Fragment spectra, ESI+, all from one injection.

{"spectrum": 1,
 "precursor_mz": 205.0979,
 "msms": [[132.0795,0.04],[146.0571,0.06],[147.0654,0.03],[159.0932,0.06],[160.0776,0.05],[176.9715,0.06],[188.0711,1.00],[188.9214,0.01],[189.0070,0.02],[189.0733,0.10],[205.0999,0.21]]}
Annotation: [M+H]+ of C11H12N2O2, probably Tryptophan, NC(Cc1c[nH]c2ccccc12)C(=O)O. Likely class: Indoles and derivatives. This scan alone may not settle the call. (p = 0.79). tR 1.8 min.
Possible structures for C11H12N2O2 [M+H]+ (probability): Tryptophan, NC(Cc1c[nH]c2ccccc12)C(=O)O: 0.79; other: 0.21
Fragment ions: 188.0711 C11H10NO2+ (NH3 lost); 132.0795 C9H10N+ (piece *Cc1c[nH]c2ccccc12)

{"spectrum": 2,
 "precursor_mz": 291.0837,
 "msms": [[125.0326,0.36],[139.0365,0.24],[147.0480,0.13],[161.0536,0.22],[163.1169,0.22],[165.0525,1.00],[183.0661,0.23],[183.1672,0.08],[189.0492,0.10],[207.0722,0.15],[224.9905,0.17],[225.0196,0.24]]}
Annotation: Composition C15H15O6+; not identified further. This scan alone may not settle the call. Some main peaks are unassigned, so the spectrum may be mixed. tR 2.3 min.

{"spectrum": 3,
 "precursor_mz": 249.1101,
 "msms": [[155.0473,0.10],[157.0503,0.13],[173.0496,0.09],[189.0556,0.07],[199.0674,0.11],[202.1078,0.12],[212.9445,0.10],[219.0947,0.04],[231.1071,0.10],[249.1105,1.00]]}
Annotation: Ion formula probably C14H17O4+. This scan alone may not settle the call. tR 2.9 min.

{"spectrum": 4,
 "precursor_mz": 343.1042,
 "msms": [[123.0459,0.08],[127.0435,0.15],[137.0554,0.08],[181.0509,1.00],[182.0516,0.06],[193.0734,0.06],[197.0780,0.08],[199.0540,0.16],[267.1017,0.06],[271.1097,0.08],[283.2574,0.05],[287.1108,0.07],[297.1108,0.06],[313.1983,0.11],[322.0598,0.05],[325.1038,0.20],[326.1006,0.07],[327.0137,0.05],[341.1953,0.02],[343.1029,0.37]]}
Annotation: Composition C15H19O9+; not identified further. This scan alone may not settle the call. tR 3.0 min.

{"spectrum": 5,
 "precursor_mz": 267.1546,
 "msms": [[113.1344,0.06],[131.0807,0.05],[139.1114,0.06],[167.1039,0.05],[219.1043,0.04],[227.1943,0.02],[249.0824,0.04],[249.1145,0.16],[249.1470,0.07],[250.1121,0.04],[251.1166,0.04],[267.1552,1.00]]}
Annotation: Ion formula probably C13H24NaO4+. This scan alone may not settle the call. tR 3.1 min.

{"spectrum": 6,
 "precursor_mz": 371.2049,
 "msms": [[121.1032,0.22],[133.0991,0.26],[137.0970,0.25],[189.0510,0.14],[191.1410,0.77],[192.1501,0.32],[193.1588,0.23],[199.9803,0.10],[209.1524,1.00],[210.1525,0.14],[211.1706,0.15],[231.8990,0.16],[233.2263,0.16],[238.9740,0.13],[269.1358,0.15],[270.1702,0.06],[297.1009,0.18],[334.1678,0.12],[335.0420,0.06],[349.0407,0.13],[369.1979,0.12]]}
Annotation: Composition C19H31O7+; not identified further. Some main peaks are unassigned, so the spectrum may be mixed. tR 3.2 min.

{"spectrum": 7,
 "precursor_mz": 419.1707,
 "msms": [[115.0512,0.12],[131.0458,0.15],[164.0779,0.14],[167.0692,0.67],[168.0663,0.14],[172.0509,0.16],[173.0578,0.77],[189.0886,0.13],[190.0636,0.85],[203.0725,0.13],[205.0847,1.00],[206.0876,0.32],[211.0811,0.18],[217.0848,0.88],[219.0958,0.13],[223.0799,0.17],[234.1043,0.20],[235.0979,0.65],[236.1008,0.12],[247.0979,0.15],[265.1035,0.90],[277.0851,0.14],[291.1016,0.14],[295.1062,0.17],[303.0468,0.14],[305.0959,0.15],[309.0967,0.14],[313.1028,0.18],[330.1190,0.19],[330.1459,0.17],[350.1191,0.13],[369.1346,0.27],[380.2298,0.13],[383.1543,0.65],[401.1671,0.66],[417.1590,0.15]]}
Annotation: Tentatively syringaresinol, COc1cc(C2OCC3C(c4cc(OC)c(O)c(OC)c4)OCC23)cc(OC)c1O (C22H26O8, [M+H]+). tR 3.2 min.

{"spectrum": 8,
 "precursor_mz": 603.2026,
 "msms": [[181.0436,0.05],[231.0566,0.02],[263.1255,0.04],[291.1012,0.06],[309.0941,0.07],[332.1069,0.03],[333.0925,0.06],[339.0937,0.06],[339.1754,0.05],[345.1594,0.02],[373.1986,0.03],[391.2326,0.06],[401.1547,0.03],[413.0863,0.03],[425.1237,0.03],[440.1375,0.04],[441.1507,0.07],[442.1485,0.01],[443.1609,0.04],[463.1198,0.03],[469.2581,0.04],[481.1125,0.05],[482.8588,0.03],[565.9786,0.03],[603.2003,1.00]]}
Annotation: Ion formula probably C28H36NaO13+. This scan alone may not settle the call. (p = 0.86). tR 3.2 min.
Fragment ions: 603.2003 C28H36NaO13+ (precursor); 442.1485 C20H26O11+•; 441.1507 C22H26NaO8+; 425.1237 C14H26NaO13+; 413.0863 C19H18NaO9+; 401.1547 C20H26NaO7+; 339.0937 C12H19O11+; 333.0925 C15H18NaO7+; 309.0941 C13H18NaO7+; 291.1012 C19H15O3+

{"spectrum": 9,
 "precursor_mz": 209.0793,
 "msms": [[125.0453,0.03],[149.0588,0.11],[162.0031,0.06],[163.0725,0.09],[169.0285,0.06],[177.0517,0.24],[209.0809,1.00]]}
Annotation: Composition C11H13O4+; not identified further. This scan alone may not settle the call. tR 3.2 min.

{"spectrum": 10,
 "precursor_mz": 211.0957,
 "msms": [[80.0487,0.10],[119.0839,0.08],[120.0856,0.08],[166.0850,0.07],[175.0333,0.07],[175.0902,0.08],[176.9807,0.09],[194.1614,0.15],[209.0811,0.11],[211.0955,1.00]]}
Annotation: Ion formula probably C9H16NaO4+. This scan alone may not settle the call. tR 3.3 min.

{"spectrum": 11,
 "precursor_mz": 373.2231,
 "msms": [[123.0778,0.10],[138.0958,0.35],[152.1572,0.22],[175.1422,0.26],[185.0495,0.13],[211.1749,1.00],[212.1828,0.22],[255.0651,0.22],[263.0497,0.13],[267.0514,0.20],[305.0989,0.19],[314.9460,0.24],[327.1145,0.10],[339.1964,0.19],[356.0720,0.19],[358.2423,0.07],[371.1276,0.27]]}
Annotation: Composition C19H33O7+; not identified further. This scan alone may not settle the call. Some main peaks are unassigned, so the spectrum may be mixed. tR 3.3 min.

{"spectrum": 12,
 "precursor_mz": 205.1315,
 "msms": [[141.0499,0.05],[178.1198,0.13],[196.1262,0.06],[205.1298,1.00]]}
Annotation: Ion formula probably C10H18N2NaO+. This scan alone may not settle the call. (p = 0.82). tR 3.4 min.
Fragment ions: 205.1298 C10H18N2NaO+ (precursor); 178.1198 C9H17NNaO+ (HCN lost)

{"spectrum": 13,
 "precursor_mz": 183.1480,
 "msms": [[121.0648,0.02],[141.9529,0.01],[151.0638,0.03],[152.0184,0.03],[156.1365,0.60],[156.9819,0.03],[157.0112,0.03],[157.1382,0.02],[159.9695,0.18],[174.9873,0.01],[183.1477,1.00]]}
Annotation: Composition C10H19N2O+; not identified further. This scan alone may not settle the call. tR 3.4 min.

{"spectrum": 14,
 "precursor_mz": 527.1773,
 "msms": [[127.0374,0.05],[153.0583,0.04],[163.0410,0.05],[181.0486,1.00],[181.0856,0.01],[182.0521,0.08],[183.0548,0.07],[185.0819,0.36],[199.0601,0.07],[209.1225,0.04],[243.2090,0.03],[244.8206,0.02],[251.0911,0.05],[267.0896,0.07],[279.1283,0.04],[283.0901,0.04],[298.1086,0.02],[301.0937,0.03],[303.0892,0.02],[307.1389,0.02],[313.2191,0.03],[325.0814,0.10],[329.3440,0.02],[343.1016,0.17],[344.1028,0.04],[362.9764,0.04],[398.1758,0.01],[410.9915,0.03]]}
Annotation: [M+H]+ of C24H30O13; a weak lead is COc1cc(C(=O)OCC2OC(Oc3cc(OC)c(OC)c(OC)c3)C(O)C(O)C2O)cc(OC)c1O or something close to it. Likely class: Tannins. (p = 0.52). tR 3.4 min.
Possible structures for C24H30O13 [M+H]+ (probability): COc1cc(C(=O)OCC2OC(Oc3cc(OC)c(OC)c(OC)c3)C(O)C(O)C2O)cc(OC)c1O: 0.12; COc1cc(OC)c(OC2OC(COC(=O)c3cc(OC)c(O)c(OC)c3)C(O)C(O)C2O)c(OC)c1 (in silico): 0.04; other: 0.84
Fragment ions: 343.1016 C15H19O9+; 251.0911 C13H15O5+; 199.0601 C9H11O5+; 185.0819 C9H13O4+; 181.0486 C9H9O4+

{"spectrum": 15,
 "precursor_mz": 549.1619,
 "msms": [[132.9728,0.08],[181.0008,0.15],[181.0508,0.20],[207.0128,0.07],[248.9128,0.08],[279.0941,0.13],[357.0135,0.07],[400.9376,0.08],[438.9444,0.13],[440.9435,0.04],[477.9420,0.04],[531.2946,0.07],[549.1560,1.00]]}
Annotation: Ion formula probably C24H30NaO13+. This scan alone may not settle the call. tR 3.4 min.

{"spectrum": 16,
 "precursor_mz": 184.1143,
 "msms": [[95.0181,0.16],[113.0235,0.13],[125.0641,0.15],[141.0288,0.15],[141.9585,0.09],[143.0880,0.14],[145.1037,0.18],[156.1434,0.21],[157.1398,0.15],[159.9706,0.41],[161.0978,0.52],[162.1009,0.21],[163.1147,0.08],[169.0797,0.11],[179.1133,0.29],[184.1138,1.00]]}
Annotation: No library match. No confident formula. tR 3.5 min.

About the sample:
Species: Homo sapiens
Mass spectrometer: maXis
Preparation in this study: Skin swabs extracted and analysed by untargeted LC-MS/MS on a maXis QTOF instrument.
This injection: material: skin swab; clinical group: healthy
Data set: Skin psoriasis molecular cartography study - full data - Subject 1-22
